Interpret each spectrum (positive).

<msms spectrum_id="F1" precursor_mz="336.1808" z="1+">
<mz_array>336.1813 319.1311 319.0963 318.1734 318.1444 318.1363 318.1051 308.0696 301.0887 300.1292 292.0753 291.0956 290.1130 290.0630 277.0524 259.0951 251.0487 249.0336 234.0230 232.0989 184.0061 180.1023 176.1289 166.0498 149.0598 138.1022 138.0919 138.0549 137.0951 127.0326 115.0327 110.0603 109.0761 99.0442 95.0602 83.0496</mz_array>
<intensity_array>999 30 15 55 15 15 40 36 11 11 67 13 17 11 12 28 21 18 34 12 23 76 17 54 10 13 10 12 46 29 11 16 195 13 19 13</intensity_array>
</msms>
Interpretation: Tentative composition C18H26NO5+. This scan alone may not settle the call. Retention time: 94 s.

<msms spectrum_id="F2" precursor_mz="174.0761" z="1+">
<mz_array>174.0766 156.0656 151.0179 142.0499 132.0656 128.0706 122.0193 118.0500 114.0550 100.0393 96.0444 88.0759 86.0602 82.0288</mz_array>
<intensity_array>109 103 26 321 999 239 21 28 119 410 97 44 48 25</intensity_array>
<annotation>"C7H12NO4+ (precursor)" "C7H10NO3+ loss of H2O" "" "C6H8NO3+ loss of CH4O" "C5H10NO3+ loss of C2H2O" "C6H10NO2+ loss of CH2O2" "" "" "C5H8NO2+ loss of C2H4O2" "C4H6NO2+ loss of C3H6O2" "C5H6NO+ loss of C2H6O3" "C4H10NO+ loss of C3H2O3" "C4H8NO+ loss of C3H4O3" ""</annotation>
</msms>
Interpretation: C7H12NO4+; most likely C7H11NO4 as [M+H]+. No structure assigned. Retention time: 87 s.

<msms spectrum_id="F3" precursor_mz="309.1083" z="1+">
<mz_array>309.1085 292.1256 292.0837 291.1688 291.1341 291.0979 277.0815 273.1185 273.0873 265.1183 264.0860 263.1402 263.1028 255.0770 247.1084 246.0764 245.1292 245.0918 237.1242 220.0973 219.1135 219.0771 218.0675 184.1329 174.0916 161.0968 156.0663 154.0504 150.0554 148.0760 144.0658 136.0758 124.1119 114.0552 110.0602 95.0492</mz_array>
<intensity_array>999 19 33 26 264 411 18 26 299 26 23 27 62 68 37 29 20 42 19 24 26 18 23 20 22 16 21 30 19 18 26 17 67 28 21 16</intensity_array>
<annotation>"C14H17N2O6+ (precursor)" "" "" "" "" "C14H15N2O5+ loss of H2O" "C13H13N2O5+ loss of CH4O" "" "C14H13N2O4+ loss of 2 H2O" "C13H17N2O4+ loss of CO2" "C13H14NO5+ loss of CH3NO" "" "C13H15N2O4+ loss of CH2O2" "C14H11N2O3+ loss of 3 H2O" "C13H15N2O3+ loss of CH2O3" "C13H12NO4+ loss of CH5NO2" "" "C13H13N2O3+ loss of CH2O2 + H2O" "C12H17N2O3+ loss of C2O3" "C12H14NO3+ loss of C2H3NO3" "C12H15N2O2+ loss of C2H2O4" "C11H11N2O3+ loss of C3H6O3" "" "" "C11H12NO+" "" "C7H10NO3+" "C7H8NO3+" "C8H8NO2+" "C9H10NO+" "C6H10NO3+" "C8H10NO+" "C8H14N+" "C5H8NO2+" "C6H8NO+" ""</annotation>
</msms>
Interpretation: C14H17N2O6+; most likely C14H16N2O6 as [M+H]+. No structure assigned. Retention time: 83 s.

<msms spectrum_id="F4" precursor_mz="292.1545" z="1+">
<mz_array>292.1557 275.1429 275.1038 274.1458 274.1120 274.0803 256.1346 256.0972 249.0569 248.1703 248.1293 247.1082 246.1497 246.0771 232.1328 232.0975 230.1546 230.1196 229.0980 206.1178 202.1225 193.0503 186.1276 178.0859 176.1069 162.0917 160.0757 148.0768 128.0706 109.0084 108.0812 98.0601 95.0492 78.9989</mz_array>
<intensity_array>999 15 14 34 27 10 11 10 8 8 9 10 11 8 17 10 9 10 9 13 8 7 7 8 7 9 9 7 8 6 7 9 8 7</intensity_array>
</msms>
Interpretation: C16H22NO4+; most likely C16H21NO4 as [M+H]+. No structure assigned. Retention time: 93 s.

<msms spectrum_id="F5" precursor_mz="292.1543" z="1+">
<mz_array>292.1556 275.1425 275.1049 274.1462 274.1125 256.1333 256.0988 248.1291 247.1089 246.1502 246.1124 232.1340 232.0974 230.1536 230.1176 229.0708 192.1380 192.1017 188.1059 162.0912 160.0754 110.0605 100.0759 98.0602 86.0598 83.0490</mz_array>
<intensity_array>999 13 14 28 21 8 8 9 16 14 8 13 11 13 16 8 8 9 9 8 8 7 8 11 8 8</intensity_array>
<annotation>"C16H22NO4+ (precursor)" "" "" "" "" "C16H18NO2+ loss of 2 H2O" "" "C14H18NO3+ loss of C2H4O" "" "" "C14H16NO3+ loss of C2H6O" "C14H18NO2+ loss of C2H4O2" "C13H14NO3+ loss of C3H8O" "C15H20NO+ loss of CH2O3" "C14H16NO2+ loss of C2H6O2" "" "C12H18NO+" "C11H14NO2+" "" "C10H12NO+" "C10H10NO+" "C6H8NO+" "C5H10NO+" "C5H8NO+" "C4H8NO+" "C5H7O+"</annotation>
</msms>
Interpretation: C16H22NO4+; most likely C16H21NO4 as [M+H]+. No structure assigned. Retention time: 87 s.
Candidates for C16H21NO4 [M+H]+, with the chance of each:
  4-cyano-4-(3,4-dimethoxyphenyl)-5-methylhexanoic acid, COc1ccc(C(C#N)(CCC(=O)O)C(C)C)cc1OC: 0.10
  none of these: 0.90

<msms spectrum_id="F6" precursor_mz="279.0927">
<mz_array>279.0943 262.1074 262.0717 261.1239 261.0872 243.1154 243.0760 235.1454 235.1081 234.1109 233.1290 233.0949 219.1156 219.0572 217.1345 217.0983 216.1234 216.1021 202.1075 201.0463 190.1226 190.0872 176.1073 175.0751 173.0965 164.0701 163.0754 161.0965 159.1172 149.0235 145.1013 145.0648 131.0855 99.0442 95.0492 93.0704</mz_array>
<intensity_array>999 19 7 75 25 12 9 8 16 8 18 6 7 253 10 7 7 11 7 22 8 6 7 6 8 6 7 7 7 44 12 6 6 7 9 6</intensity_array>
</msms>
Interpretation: Tentative composition C18H16OP+. Retention time: 85 s.

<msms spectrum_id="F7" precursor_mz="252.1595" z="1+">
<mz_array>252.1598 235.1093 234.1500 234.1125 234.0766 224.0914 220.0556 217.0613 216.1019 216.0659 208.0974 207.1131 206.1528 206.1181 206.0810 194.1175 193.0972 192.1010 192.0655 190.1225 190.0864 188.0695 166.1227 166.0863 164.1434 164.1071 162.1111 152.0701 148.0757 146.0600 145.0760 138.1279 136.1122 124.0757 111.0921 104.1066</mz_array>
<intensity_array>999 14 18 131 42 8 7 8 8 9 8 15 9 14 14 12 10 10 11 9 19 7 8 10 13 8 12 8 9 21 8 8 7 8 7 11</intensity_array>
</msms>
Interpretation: Tentative composition C14H22NO3+. Retention time: 95 s.

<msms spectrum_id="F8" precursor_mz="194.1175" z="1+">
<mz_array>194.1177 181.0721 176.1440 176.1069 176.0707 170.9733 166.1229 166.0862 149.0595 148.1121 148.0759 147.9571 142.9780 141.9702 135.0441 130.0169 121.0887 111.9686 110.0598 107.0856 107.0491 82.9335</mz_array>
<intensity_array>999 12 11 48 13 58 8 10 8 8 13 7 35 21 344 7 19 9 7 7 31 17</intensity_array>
<annotation>"C11H16NO2+ (precursor)" "" "" "C11H14NO+ loss of H2O" "" "" "" "" "" "" "" "" "" "" "C8H7O2+ loss of C3H9N" "" "" "" "" "" "C7H7O+ loss of C4H9NO" ""</annotation>
</msms>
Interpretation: C11H16NO2+; most likely C11H15NO2 as [M+H]+. No structure assigned. Retention time: 89 s.
Candidates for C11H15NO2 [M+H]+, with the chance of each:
  2-phenyl-2-(propylamino)acetic acid, CCCNC(C(=O)O)c1ccccc1: 0.13
  2-phenyl-2-(trimethylazaniumyl)acetate, C[N+](C)(C)C(C(=O)[O-])c1ccccc1: 0.07
  none of these: 0.80

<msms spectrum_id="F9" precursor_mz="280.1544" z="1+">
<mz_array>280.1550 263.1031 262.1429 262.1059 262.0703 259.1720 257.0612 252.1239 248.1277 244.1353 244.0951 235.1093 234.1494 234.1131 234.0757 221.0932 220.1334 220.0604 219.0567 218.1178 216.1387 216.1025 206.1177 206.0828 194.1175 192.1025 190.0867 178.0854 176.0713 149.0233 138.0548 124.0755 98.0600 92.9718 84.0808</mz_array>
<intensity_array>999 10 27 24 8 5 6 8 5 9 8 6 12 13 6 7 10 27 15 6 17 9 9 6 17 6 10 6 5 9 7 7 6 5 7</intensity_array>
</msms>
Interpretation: Tentative composition C15H22NO4+. Retention time: 86 s.

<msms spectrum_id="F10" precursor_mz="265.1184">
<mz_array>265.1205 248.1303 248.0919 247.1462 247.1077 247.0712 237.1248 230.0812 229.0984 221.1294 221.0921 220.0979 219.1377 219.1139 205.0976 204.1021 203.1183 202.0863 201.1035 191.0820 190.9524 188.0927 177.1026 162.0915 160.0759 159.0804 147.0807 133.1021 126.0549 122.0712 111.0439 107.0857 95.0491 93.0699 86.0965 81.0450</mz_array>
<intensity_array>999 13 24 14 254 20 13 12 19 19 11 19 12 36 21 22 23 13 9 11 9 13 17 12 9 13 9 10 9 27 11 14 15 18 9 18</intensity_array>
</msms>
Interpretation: Losses from the precursor: H2O to 247.1077, CH2O2 to 219.1139. Ranked ion formulas (unconfirmed): C13H17N2O4+ (score 0.94, explains 60%). The first would be C13H16N2O4 as [M+H]+. If C13H17N2O4+: fragments: 248.0919 C13H14NO4+, 247.1077 C13H15N2O3+, 230.0812 C13H12NO3+, 221.1294 C12H17N2O2+, 221.0921 C11H13N2O3+, 220.0979 C12H14NO3+, 219.1139 C12H15N2O2+, 205.0976 C11H13N2O2+, 204.1021 C12H14NO2+, 203.1183 C12H15N2O+, 202.0863 C12H12NO2+, 191.0820 C10H11N2O2+, 188.0927 C8H14NO4+, 177.1026 C10H13N2O+, 162.0915 C10H12NO+, 159.0804 C11H11O+, 111.0439 C6H7O2+, 107.0857 C8H11+, 95.0491 C6H7O+, 93.0699 C7H9+, 81.0450 C4H5N2+. Retention time: 83 s.

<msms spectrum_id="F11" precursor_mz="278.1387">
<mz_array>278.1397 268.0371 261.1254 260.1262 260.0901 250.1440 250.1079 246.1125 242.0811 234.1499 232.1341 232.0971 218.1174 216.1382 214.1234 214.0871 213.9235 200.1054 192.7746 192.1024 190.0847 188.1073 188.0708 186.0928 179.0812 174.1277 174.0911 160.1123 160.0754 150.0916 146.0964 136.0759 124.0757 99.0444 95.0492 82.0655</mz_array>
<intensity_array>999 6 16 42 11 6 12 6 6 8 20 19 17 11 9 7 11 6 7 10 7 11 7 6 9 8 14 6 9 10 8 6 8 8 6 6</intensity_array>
<annotation>"C15H20NO4+ (precursor)" "" "" "" "" "C14H20NO3+ loss of CO" "C13H16NO4+ loss of C2H4" "C14H16NO3+ loss of CH4O" "" "C14H20NO2+ loss of CO2" "C14H18NO2+ loss of CH2O2" "C13H14NO3+ loss of C2H6O" "C13H16NO2+ loss of C2H4O2" "C14H18NO+ loss of CH2O3" "C14H16NO+ loss of CH2O2 + H2O" "C13H12NO2+ loss of C2H8O2" "" "" "" "C11H14NO2+ loss of C4H6O2" "" "C12H14NO+ loss of C3H6O3" "C11H10NO2+ loss of C4H10O2" "" "" "C12H16N+" "C11H12NO+" "C11H14N+" "C10H10NO+" "C9H12NO+" "C10H12N+" "C8H10NO+" "C7H10NO+" "C5H7O2+" "C6H7O+" "C5H8N+"</annotation>
</msms>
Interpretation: C15H20NO4+; most likely C15H19NO4 as [M+H]+. No structure assigned. Retention time: 86 s.

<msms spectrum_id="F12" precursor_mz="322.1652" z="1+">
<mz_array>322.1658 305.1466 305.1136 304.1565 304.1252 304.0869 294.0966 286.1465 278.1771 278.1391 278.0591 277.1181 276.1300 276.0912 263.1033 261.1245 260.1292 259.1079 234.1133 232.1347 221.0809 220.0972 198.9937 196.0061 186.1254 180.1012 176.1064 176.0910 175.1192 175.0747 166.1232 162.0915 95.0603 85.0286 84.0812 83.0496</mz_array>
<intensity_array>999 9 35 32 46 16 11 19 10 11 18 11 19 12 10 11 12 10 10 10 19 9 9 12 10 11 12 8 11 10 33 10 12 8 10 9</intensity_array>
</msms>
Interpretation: Ion formula C17H24NO5+; adduct and structure open. This scan alone may not settle the call. Retention time: 84 s.

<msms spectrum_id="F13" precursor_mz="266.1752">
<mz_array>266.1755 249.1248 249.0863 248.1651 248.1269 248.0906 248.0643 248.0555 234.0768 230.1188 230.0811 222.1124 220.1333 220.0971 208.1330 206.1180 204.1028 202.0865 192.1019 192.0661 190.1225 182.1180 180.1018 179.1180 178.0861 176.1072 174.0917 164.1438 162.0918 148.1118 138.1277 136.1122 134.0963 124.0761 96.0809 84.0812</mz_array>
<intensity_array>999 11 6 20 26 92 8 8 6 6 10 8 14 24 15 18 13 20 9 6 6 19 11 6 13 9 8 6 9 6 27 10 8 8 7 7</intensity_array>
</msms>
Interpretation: Ion formula C15H24NO3+; adduct and structure open. This scan alone may not settle the call. Retention time: 96 s.

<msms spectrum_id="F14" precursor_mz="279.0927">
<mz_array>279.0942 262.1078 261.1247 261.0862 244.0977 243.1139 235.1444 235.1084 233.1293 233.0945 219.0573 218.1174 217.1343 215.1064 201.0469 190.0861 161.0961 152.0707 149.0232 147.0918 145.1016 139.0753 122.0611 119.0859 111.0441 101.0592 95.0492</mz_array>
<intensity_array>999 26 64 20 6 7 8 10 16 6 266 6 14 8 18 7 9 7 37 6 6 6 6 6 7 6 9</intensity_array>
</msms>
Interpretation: Tentative composition C18H16OP+. Retention time: 91 s.

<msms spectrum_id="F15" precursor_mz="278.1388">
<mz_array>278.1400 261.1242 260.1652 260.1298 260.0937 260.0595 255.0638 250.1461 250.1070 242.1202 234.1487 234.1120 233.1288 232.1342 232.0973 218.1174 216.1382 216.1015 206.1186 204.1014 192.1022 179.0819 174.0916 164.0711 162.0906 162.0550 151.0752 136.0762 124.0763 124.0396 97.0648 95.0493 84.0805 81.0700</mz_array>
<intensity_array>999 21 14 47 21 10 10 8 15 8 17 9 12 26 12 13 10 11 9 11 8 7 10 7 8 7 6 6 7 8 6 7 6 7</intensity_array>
<annotation>"C15H20NO4+ (precursor)" "" "" "" "" "" "" "" "C13H16NO4+ loss of C2H4" "" "C14H20NO2+ loss of CO2" "C13H16NO3+ loss of C2H4O" "" "C14H18NO2+ loss of CH2O2" "C13H14NO3+ loss of C2H6O" "C13H16NO2+ loss of C2H4O2" "C14H18NO+ loss of CH2O3" "C13H14NO2+ loss of C2H6O2" "C12H16NO2+ loss of C3H4O2" "C12H14NO2+ loss of C3H6O2" "C11H14NO2+ loss of C4H6O2" "" "C11H12NO+" "C9H10NO2+" "C10H12NO+" "C9H8NO2+" "C9H11O2+" "C8H10NO+" "C7H10NO+" "C6H6NO2+" "C6H9O+" "C6H7O+" "C5H10N+" "C6H9+"</annotation>
</msms>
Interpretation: Ion formula C15H20NO4+; adduct and structure open. Retention time: 93 s.

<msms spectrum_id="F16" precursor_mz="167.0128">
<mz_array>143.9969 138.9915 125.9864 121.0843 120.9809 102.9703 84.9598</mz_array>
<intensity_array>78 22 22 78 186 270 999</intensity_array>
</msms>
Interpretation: Likely inorganic or metal-containing ion. Retention time: 91 s.

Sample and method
Source given for the study: environmental samples
Mass spectrometer: Q Exactive
Sample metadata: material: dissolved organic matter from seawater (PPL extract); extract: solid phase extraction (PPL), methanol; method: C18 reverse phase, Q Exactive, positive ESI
Project: Lab ETNP 2017 and 2018
Keywords: DOM, marine metabolomes
Repository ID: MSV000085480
